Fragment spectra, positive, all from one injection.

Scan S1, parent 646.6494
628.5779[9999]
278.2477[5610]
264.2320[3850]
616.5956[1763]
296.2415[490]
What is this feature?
Ion formula probably C43H84NO2+. Much of the strong signal is not assigned to this ion. Eluted at 1526 s.

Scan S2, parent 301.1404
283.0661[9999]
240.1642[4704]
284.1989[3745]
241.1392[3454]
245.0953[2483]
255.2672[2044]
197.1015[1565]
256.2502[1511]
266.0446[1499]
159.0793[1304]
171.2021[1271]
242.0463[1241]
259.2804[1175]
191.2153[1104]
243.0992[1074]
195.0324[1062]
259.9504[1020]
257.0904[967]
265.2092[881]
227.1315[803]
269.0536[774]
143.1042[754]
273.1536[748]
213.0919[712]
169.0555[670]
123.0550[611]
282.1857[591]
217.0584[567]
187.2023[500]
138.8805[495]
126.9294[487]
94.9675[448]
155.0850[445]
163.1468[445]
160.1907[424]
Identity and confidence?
Ion formula probably C16H22NaO4+. A better scan would help confirm this. Much of the strong signal is not assigned to this ion. Eluted at 1529 s.

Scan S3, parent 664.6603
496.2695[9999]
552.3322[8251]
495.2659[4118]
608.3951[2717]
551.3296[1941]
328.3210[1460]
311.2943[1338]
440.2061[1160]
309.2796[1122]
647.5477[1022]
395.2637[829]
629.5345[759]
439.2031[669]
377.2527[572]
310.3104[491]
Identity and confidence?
Ion formula probably C43H86NO3+. Much of the strong signal is not assigned to this ion. Eluted at 1536 s.

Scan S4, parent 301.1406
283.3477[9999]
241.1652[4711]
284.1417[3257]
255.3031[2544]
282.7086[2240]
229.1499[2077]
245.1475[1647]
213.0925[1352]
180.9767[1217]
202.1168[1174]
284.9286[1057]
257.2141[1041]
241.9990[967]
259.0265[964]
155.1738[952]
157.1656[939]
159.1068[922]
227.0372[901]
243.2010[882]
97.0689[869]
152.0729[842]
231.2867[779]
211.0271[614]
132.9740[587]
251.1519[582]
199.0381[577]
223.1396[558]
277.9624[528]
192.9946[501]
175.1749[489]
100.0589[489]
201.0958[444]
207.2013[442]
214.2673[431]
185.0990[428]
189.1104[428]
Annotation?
Ion formula probably C16H22NaO4+. A better scan would help confirm this. Much of the strong signal is not assigned to this ion. Eluted at 1539 s.

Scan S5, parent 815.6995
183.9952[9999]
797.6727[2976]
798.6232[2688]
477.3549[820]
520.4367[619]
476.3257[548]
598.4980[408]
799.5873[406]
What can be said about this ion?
Ion formula probably C47H96N2O6P+. A better scan would help confirm this. Eluted at 1535 s.

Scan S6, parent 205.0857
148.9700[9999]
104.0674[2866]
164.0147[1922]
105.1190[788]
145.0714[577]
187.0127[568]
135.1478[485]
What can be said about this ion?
Ion formula probably C12H13O3+. A better scan would help confirm this. Much of the strong signal is not assigned to this ion. Eluted at 1541 s.

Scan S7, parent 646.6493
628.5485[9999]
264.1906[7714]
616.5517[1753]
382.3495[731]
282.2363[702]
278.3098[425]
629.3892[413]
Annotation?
Ion formula C43H84NO2+; adduct and structure open. A better scan would help confirm this. Much of the strong signal is not assigned to this ion. Eluted at 1536 s.

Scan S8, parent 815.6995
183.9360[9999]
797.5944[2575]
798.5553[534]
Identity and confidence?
Ion formula probably C47H96N2O6P+. A better scan would help confirm this. Much of the strong signal is not assigned to this ion. Eluted at 1525 s.

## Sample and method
Sample origin: Homo sapiens
Acquired on: LTQ Velos ETD
Clinical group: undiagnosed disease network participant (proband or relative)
Material: blood plasma
Method: LC-MS/MS lipidomics positive mode
Data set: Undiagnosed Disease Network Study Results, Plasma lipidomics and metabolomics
